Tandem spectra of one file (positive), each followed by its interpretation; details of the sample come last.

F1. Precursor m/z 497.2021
Very strong (50-100%): 249.1486 [C15H21O3+] | Strong (20-50%): 127.0392 [C6H7O3+] 231.1384 [C15H19O2+] | Medium (5-20%): 69.0342 [C4H5O+] 85.0291 [C4H5O2+] 97.0289 [C5H5O2+] 105.0186 [C3H5O4+] 109.0286 [C6H5O2+] 145.0497 [C6H9O4+] 159.0290 [C6H7O5+] 335.3772 | Weak (0-5%): 66.0845 99.0447 185.1337 203.1428 213.1264 231.0509 [C9H11O7+] 335.1528 335.3100 335.3440 340.7086
Interpretation: Ion C24H33O11+, likely [M+H]+ of C24H32O11; structure open. Confidence 0.88. Eluted at 319 s.

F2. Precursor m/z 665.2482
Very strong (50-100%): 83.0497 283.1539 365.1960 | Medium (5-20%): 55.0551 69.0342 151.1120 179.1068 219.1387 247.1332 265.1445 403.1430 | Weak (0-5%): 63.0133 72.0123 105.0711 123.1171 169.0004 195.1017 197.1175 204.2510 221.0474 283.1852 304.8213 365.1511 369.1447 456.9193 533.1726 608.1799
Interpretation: By mass alone: 151.1120 C10H15O+, 83.0497 C5H7O+, 69.0342 C4H5O+, 55.0551 C4H7+. Eluted at 320 s.

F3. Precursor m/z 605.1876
Very strong (50-100%): 137.0598 [C8H9O2+] 321.1122 [C20H17O4+] 339.1226 [C20H19O5+] 543.2932 | Strong (20-50%): 163.0754 [C10H11O2+] 191.0704 [C11H11O3+] 217.0857 [C13H13O3+] 307.0967 [C19H15O4+] 323.1285 [C20H19O4+] 327.1229 [C19H19O5+] 341.1380 [C20H21O5+] 357.1332 [C20H21O6+] | Medium (5-20%): 85.0289 [C4H5O2+] 127.0390 [C6H7O3+] 161.0591 [C10H9O2+] 261.1463 277.0859 [C18H13O3+] 289.0857 [C19H13O3+] 291.1020 [C19H15O3+] 305.1361 309.1126 [C19H17O4+] 561.3036 587.2844 | Weak (0-5%): 145.0497 [C6H9O4+] 159.0289 [C6H7O5+] 205.0864 [C12H13O3+] 297.1122 [C18H17O4+] 443.2423
Interpretation: Ion C29H33O14+, likely [M+H]+ of C29H32O14; structure open. Confidence 0.81. Eluted at 320 s.

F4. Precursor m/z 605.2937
Very strong (50-100%): 605.2934 [precursor] | Strong (20-50%): 137.0597 [C8H9O2+] 321.1121 [C20H17O4+] 543.2931 [C31H43O8+ (CH2O3 lost)] | Medium (5-20%): 163.0753 [C10H11O2+] 191.0702 [C11H11O3+] 217.0858 [C13H13O3+] 289.0855 [C19H13O3+] 291.1016 [C19H15O3+] 305.1364 307.0964 [C19H15O4+] 309.1123 [C19H17O4+] 323.1290 [C20H19O4+] 327.1229 [C19H19O5+] 339.1220 [C20H19O5+] 341.1377 [C20H21O5+] 357.1333 [C20H21O6+] | Weak (0-5%): 85.0289 [C4H5O2+] 109.0290 [C6H5O2+] 127.0390 [C6H7O3+] 161.0598 [C10H9O2+] 199.0757 [C13H11O2+] 215.0696 [C13H11O3+] 261.1453 277.0863 [C18H13O3+] 279.1006 [C18H15O3+] 561.3040 [C31H45O9+ (CO2 lost)] 587.2838 [C32H43O10+ (H2O lost)]
Interpretation: Ion formula probably C32H45O11+. This scan alone may not settle the call. Confidence 0.62. Eluted at 320 s.

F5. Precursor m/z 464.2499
Very strong (50-100%): 285.1696 [C15H25O5+ (C6H13NO5 lost)] | Medium (5-20%): 71.0499 [C4H7O+] 133.0494 [C5H9O4+] 151.1118 [C10H15O+] 179.1071 [C11H15O2+] 197.1171 [C11H17O3+] 221.1536 [C14H21O2+] 249.1485 [C15H21O3+] | Weak (0-5%): 85.0290 87.0447 93.0702 [C7H9+] 95.0860 97.0288 107.0858 109.1015 115.0394 [C5H7O3+] 123.1169 127.0394 133.1011 135.1168 145.0490 153.1274 161.0959 193.1589 203.1439 267.1589 288.0572
Interpretation: Ion formula probably C21H38NO10+. Confidence 0.67. Eluted at 320 s.

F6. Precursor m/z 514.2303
Very strong (50-100%): 152.0567 [C5H6N5O+] | Strong (20-50%): 514.2290 [precursor] | Medium (5-20%): 83.0497 [C5H7O+] 432.1889 [C20H26N5O6+ (C5H6O lost)] | Weak (0-5%): 55.0551 165.0907 193.0859 217.1224 363.1802
Interpretation: Ion formula probably C25H32N5O7+. Confidence 0.51. Eluted at 321 s.

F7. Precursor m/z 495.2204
Very strong (50-100%): 495.2197 [precursor] | Strong (20-50%): 435.1992 [C21H32NaO8+ (C2H4O2 lost)] | Medium (5-20%): 203.0526 [C6H12NaO6+] | Weak (0-5%): 159.1168 201.0367 233.1532 247.1322 255.1346 265.0110 273.1446 339.0641 391.2090 [C20H32NaO6+ (C3H4O4 lost)]
Interpretation: Ion formula probably C23H36NaO10+. Confidence 0.90. Eluted at 322 s.
Ranked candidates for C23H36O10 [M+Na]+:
  CC(=O)OC1(C)CC(OC2OC(CO)C(O)C(O)C2O)C2C(C)C(=O)OC2C2C(C)CCC21 (in silico) 0.06
  CC(=O)OC1CC2(C)CCCC(C)(OC3OC(CO)C(O)C(O)C3O)C2C2OC(=O)C(C)C12 (in silico) 0.04
  none of these 0.90

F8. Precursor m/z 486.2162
Very strong (50-100%): 69.0343 [C4H5O+] 83.0498 [C5H7O+] 151.1119 [C10H15O+] 247.1329 [C15H19O3+] 265.1436 [C15H21O4+] 486.2160 [precursor] | Strong (20-50%): 158.0637 [C7H12NOS+] 179.1068 [C11H15O2+] 197.1172 [C11H17O3+] 204.0691 [C8H14NO3S+] 219.1382 [C14H19O2+] 283.1541 [C15H23O5+] 365.1963 [C20H29O6+ (C3H7NO2S lost)] 440.2102 [C22H34NO6S+ (CH2O2 lost)] 469.1889 [C23H33O8S+ (NH3 lost)] | Medium (5-20%): 55.0551 [C4H7+] 76.0221 [C2H6NS+] 123.1170 [C9H15+] 133.0318 [C5H9O2S+] 133.1013 [C10H13+] 161.0957 [C11H13O+] 181.0858 [C10H13O3+] 201.1272 [C14H17O+] 203.1429 [C14H19O+] 205.0531 [C8H13O4S+] 229.1227 [C15H17O2+] 347.1856 [C20H27O5+ (C3H9NO3S lost)] 397.1696 [C20H29O6S+ (C3H7NO2 lost)]
Interpretation: Ion formula probably C23H36NO8S+. Confidence 0.51. Eluted at 322 s.

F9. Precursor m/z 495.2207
Very strong (50-100%): 495.2181 [precursor] | Strong (20-50%): 247.1327 [C15H19O3+] 435.1989 [C21H32NaO8+ (C2H4O2 lost)] | Medium (5-20%): 203.0529 [C6H12NaO6+] 336.1429 436.1966 | Weak (0-5%): 83.0494 [C5H7O+] 109.1016 [C8H13+] 114.9801 127.0395 [C6H7O3+] 170.8500 333.2051 391.2057 403.1766 [C22H27O7+ (CH9NaO3 lost)]
Interpretation: Ion formula probably C23H36NaO10+. This scan alone may not settle the call. Confidence 0.88. Eluted at 323 s.

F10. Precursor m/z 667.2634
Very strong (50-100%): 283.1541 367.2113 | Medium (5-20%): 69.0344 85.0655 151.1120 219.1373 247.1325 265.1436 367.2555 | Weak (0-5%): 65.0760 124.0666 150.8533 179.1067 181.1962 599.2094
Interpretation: By mass alone: 151.1120 C10H15O+, 85.0655 C5H9O+, 69.0344 C4H5O+. Ranked ion formulas (unconfirmed): C36H40N2NaO9+ (score 0.18, explains 82%). Eluted at 323 s.

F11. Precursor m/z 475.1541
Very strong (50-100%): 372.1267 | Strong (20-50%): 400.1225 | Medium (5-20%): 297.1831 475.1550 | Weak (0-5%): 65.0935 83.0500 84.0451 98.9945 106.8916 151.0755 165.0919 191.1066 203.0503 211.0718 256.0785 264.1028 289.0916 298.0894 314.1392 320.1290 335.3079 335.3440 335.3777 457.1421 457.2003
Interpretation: Mass differences fit C2H5NO2 to 400.1225. Ranked ion formulas (unconfirmed): C23H27N2O7S+ (score 0.16, explains 84%). Eluted at 324 s.

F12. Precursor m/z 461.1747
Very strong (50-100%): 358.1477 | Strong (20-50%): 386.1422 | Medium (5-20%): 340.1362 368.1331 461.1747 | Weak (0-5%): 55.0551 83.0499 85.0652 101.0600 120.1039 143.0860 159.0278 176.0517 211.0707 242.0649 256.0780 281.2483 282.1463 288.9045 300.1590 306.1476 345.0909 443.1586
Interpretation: Mass differences fit C2H5NO2 to 386.1422. Ranked ion formulas (unconfirmed): C23H29N2O6S+ (score 0.20, explains 85%). Eluted at 324 s.

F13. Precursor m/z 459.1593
Very strong (50-100%): 356.1316 [C20H22NO3S+ (C3H5NO3 lost)] | Strong (20-50%): 384.1263 [C21H22NO4S+ (C2H5NO2 lost)] | Medium (5-20%): 338.1186 459.1585 [precursor] | Weak (0-5%): 73.0293 84.0451 105.0339 105.0704 125.0602 133.0649 142.0327 204.0493 211.0727 215.1072 227.0517 243.0428 244.0802 245.0599 268.0800 273.0933 282.0957 284.1110 298.1437 308.1112 310.0893 326.1202 335.3376 335.3716
Interpretation: Ion formula probably C23H27N2O6S+. Confidence 0.69. Eluted at 325 s.

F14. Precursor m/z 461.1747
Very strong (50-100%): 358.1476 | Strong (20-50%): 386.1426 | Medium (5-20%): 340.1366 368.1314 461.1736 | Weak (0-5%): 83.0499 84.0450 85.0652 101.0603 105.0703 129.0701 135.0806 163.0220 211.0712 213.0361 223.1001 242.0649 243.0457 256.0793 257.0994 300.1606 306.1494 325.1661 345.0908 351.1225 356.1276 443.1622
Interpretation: Mass differences fit C2H5NO2 to 386.1426. Ranked ion formulas (unconfirmed): C23H29N2O6S+ (score 0.37, explains 100%). Eluted at 326 s.

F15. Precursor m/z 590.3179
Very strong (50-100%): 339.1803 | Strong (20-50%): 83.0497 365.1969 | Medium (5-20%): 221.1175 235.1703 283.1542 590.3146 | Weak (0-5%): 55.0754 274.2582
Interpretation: Ion formula probably C26H49NNaO12+. Another ion of the same compound would help confirm this. Eluted at 327 s.

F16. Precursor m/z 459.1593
Very strong (50-100%): 356.1317 [C20H22NO3S+ (C3H5NO3 lost)] | Strong (20-50%): 384.1267 [C21H22NO4S+ (C2H5NO2 lost)] | Medium (5-20%): 298.1446 [C18H20NO3+ (C5H7NO3S lost)] 459.1612 [precursor] | Weak (0-5%): 73.0292 84.0451 [C4H6NO+] 105.0339 125.0601 182.1559 186.9456 243.0435 255.0847 308.1097 310.0874 338.1265 441.1476
Interpretation: Ion formula probably C23H27N2O6S+. Confidence 0.69. Eluted at 329 s.

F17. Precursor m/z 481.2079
Very strong (50-100%): 233.1538 [C15H21O2+] | Strong (20-50%): 127.0392 [C6H7O3+] 187.1483 [C14H19+] 215.1428 [C15H19O+] | Medium (5-20%): 81.0704 [C6H9+] 85.0291 [C4H5O2+] 95.0861 [C7H11+] 97.0289 [C5H5O2+] 105.0188 [C3H5O4+] 109.0289 [C6H5O2+] 145.0497 [C6H9O4+] 151.0757 [C9H11O2+] 159.0291 [C6H7O5+] 231.0505 [C9H11O7+] 231.1377 [C15H19O2+] 275.1646 [C17H23O3+] 323.1638 [C21H23O3+ (C3H10O7 lost)] 445.1865 [C24H29O8+ (2 H2O lost)] 463.1957 [C24H31O9+ (H2O lost)] | Weak (0-5%): 69.0344 [C4H5O+] 81.0343 137.0598 [C8H9O2+] 145.1017 [C11H13+] 185.1319 [C14H17+] 197.1328 [C15H17+] 283.2612 335.3381 335.3722
Interpretation: Ion C24H33O10+, likely [M+H]+ of C24H32O10; structure open. Confidence 0.88. Eluted at 329 s.

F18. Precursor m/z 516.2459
Very strong (50-100%): 233.1537 [C15H21O2+] 359.1467 385.1624 | Strong (20-50%): 85.0290 [C4H5O2+] 127.0392 [C6H7O3+] 145.0496 [C6H9O4+] | Medium (5-20%): 69.0343 [C4H5O+] 83.0498 [C5H7O+] 87.0082 [C3H3O3+] 97.0289 [C5H5O2+] 99.0447 [C5H7O2+] 105.0185 [C3H5O4+] 108.0447 109.0289 [C6H5O2+] 151.0757 [C9H11O2+] 153.0409 158.1176 [C8H16NO2+] 159.0291 [C6H7O5+] 187.1481 [C14H19+] 215.1439 [C15H19O+] 230.0657 [C9H12NO6+] 231.0499 [C9H11O7+] 248.0769 [C9H14NO7+] 385.2130 | Weak (0-5%): 81.0342 123.0441 [C7H7O2+] 180.0997 323.1644 [C21H23O3+ (C3H15NO8 lost)]
Interpretation: Ion C24H38NO11+, likely [M+NH4]+ of C24H34O11; structure open. Confidence 0.93. Eluted at 330 s.

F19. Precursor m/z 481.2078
Very strong (50-100%): 233.1535 [C15H21O2+] | Strong (20-50%): 127.0388 [C6H7O3+] 187.1482 [C14H19+] 215.1431 [C15H19O+] 440.2347 | Medium (5-20%): 69.0343 [C4H5O+] 81.0706 [C6H9+] 85.0289 [C4H5O2+] 95.0862 [C7H11+] 107.0858 [C8H11+] 109.0287 [C6H5O2+] 109.1012 [C8H13+] 119.0861 [C9H11+] 123.1173 [C9H15+] 145.0499 [C6H9O4+] 145.1012 [C11H13+] 151.0751 [C9H11O2+] 159.0287 [C6H7O5+] 197.1327 [C15H17+] 231.1381 [C15H19O2+] 265.2529 269.1560 319.1512 445.1842 [C24H29O8+ (2 H2O lost)] 463.1961 [C24H31O9+ (H2O lost)] | Weak (0-5%): 57.0654
Interpretation: Ion formula probably C24H33O10+. This scan alone may not settle the call. Confidence 0.89. Eluted at 330 s.

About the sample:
Species: Ratibida pinnata
Instrument: Orbitrap Fusion
Study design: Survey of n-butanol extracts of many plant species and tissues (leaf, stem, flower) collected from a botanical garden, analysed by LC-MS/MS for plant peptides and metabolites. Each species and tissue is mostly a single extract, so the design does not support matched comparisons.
Material: flower
Setting: botanical garden, adult live plants
Dataset: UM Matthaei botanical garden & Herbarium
